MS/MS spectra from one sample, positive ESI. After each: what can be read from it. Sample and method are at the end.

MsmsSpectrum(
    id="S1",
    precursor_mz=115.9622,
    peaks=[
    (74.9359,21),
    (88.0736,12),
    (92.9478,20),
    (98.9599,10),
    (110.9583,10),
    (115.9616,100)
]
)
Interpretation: Reads as inorganic or metal-containing ion. (p = 0.80). Eluted at 12.4 min.

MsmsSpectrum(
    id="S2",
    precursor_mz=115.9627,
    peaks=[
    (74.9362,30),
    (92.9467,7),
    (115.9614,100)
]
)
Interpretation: Reads as inorganic or metal-containing ion. A better scan would help confirm this. (p = 0.78). Eluted at 12.4 min.

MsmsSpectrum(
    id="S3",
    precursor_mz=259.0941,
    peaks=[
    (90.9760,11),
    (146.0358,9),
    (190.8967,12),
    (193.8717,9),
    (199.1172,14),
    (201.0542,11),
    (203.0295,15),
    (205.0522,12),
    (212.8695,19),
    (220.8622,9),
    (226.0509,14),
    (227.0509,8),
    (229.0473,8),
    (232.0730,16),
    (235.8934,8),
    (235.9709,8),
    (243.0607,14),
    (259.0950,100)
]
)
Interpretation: Ion formula C15H15O4+; adduct and structure open. A better scan would help confirm this. Eluted at 12.5 min.

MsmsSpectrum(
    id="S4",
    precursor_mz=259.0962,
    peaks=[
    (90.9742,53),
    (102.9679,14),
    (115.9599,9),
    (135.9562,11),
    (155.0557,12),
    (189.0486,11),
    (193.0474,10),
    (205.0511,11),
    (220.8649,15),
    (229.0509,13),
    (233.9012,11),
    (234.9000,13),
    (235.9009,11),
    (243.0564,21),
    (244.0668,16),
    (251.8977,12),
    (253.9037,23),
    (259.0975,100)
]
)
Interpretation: Ion formula C15H15O4+; adduct and structure open. A better scan would help confirm this. Some main peaks are unassigned, so the spectrum may be mixed. Eluted at 12.5 min.

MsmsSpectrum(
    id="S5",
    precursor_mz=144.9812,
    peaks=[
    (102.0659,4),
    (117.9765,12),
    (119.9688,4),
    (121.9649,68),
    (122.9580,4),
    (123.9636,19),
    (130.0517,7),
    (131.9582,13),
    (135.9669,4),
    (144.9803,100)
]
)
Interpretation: Reads as inorganic or metal-containing ion. (p = 0.80). Eluted at 12.7 min.

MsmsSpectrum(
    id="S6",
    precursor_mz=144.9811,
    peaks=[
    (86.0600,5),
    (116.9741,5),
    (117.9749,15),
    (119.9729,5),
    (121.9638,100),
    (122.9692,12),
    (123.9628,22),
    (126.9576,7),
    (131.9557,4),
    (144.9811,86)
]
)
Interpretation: Reads as inorganic or metal-containing ion. (p = 0.80). Eluted at 12.7 min.

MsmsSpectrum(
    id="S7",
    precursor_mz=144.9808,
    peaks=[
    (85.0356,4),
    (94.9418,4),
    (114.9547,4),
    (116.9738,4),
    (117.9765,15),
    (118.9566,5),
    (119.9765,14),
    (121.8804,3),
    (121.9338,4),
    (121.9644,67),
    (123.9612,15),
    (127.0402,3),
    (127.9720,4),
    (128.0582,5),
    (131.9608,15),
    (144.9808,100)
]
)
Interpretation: Reads as inorganic or metal-containing ion. (p = 0.80). Eluted at 12.8 min.

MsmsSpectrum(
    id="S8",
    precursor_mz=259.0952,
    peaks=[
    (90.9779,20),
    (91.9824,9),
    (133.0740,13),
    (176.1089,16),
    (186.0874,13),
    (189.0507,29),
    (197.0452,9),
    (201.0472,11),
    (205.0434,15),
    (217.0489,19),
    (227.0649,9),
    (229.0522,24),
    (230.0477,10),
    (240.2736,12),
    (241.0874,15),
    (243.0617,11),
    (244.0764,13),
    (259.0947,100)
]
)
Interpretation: Losses from the precursor: C3H6 to 217.0489. Ion formula C15H15O4+; adduct and structure open. A better scan would help confirm this. Some main peaks are unassigned, so the spectrum may be mixed. Eluted at 12.8 min.

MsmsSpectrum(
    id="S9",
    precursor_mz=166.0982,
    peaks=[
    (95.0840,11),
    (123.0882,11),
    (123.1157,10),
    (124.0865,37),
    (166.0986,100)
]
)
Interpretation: Losses from the precursor: C2H2O to 124.0865. Ion C8H12N3O+, likely [M+H]+ of C8H11N3O; structure open. A better scan would help confirm this. (p = 0.71). Eluted at 13.0 min.

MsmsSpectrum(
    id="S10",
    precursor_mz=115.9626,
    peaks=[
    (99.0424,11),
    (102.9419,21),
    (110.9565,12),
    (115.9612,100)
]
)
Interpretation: Reads as inorganic or metal-containing ion. A better scan would help confirm this. (p = 0.78). Eluted at 13.0 min.

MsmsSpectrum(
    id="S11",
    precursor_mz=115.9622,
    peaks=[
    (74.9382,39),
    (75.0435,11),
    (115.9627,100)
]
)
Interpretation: Reads as inorganic or metal-containing ion. A better scan would help confirm this. (p = 0.77). Eluted at 13.0 min.

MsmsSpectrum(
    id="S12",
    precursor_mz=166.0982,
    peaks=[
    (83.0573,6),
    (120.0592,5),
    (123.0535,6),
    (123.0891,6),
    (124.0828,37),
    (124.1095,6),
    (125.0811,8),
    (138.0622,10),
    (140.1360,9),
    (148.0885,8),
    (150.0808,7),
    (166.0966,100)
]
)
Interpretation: Losses from the precursor: H2O to 148.0885. Best ion formula, uncertain: C8H12N3O+. A better scan would help confirm this. Eluted at 13.0 min.

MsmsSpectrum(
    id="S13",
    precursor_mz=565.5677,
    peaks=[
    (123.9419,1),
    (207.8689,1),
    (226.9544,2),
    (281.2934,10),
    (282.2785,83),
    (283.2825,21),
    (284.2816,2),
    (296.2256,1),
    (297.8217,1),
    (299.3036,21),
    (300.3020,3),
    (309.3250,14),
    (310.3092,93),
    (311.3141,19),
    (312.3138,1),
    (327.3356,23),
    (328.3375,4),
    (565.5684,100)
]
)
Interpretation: Likely N-[2-(hexadecanoylamino)ethyl]octadecanamide, CCCCCCCCCCCCCCCCCC(=O)NCCNC(=O)CCCCCCCCCCCCCCC or a close isomer (C36H72N2O2, [M+H]+). Likely class: Fatty Acyls. (p = 0.73). Eluted at 13.1 min.
Possible structures for C36H72N2O2 [M+H]+ (probability): N-[2-(hexadecanoylamino)ethyl]octadecanamide, CCCCCCCCCCCCCCCCCC(=O)NCCNC(=O)CCCCCCCCCCCCCCC 73% | not listed 27%

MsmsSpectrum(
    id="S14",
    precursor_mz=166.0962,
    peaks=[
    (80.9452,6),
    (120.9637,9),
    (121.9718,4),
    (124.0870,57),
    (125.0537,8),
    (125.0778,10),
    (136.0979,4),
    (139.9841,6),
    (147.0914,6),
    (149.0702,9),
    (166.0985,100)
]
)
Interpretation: Losses from the precursor: NH3 to 149.0702. Best ion formula, uncertain: C8H12N3O+. A better scan would help confirm this. (p = 0.69). Eluted at 13.2 min.

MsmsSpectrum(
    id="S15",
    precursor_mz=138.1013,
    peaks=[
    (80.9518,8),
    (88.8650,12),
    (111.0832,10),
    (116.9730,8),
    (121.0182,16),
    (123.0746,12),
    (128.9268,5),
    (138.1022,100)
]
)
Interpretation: Best ion formula, uncertain: C7H12N3+. A better scan would help confirm this. Eluted at 13.2 min.

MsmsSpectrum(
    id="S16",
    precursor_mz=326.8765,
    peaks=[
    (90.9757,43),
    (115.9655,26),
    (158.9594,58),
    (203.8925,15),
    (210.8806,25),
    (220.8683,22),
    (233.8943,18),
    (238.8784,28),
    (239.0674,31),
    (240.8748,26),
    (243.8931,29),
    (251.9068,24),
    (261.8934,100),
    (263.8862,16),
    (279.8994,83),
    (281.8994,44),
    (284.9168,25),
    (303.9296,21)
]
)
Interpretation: Reads as inorganic or metal-containing ion. A better scan would help confirm this. (p = 0.74). Eluted at 13.3 min.

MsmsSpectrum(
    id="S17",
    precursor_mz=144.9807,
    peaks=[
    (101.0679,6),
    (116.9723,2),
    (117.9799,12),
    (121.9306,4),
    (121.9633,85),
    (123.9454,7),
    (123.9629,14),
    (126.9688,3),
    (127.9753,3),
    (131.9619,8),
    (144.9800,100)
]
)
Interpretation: Reads as inorganic or metal-containing ion. (p = 0.80). Eluted at 13.3 min.

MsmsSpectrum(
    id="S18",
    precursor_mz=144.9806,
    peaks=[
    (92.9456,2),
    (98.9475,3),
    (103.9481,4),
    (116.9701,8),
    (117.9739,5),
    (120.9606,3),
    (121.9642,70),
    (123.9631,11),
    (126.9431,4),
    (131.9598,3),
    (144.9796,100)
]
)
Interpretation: Reads as inorganic or metal-containing ion. (p = 0.80). Eluted at 13.3 min.

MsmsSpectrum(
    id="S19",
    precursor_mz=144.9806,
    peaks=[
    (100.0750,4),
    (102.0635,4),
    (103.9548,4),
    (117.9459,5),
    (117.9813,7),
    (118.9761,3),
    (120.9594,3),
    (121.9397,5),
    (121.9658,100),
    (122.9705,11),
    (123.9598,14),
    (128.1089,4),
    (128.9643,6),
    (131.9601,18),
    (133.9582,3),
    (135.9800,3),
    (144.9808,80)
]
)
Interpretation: Reads as inorganic or metal-containing ion. (p = 0.80). Eluted at 13.3 min.

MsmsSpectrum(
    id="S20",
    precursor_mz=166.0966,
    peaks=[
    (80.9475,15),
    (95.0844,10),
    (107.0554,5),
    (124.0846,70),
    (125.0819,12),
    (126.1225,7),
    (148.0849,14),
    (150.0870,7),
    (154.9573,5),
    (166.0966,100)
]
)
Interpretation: Losses from the precursor: H2O to 148.0849. Ion formula C8H12N3O+; adduct and structure open. A better scan would help confirm this. Eluted at 13.4 min.

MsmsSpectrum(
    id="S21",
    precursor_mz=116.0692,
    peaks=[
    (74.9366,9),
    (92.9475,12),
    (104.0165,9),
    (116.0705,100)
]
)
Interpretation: Best ion formula, uncertain: C5H10NO2+. Eluted at 13.5 min.

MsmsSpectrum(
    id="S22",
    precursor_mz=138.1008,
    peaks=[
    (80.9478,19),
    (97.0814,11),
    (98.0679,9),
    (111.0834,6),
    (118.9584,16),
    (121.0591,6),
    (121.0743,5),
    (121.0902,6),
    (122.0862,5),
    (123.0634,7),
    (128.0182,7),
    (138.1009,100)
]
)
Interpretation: Losses from the precursor: NH3 to 121.0743. Best ion formula, uncertain: C5H13N3Na+. A better scan would help confirm this. Eluted at 13.5 min.

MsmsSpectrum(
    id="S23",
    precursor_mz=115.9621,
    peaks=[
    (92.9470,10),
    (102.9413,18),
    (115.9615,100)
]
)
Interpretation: Reads as inorganic or metal-containing ion. A better scan would help confirm this. (p = 0.77). Eluted at 13.6 min.

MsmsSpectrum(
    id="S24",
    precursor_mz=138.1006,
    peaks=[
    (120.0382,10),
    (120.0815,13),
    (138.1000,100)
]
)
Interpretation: Best ion formula, uncertain: C5H13N3Na+. A better scan would help confirm this. Eluted at 13.6 min.

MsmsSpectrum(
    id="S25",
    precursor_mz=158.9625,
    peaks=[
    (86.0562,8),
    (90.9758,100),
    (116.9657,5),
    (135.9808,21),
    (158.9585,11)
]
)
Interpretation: Probably not a sample metabolite as such: salt cluster ion, C2H2O4Na3+. A better scan would help confirm this. (p = 0.93). Eluted at 13.7 min.

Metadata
Source: Citrus sinensis
Acquired on: maXis 4G
Preparation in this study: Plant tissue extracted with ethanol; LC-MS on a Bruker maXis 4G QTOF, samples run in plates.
Hlb disease rating: 4
Genotype: rootstock: Cleopatra Mandarin
Material: Roots
Strain: Temple
Data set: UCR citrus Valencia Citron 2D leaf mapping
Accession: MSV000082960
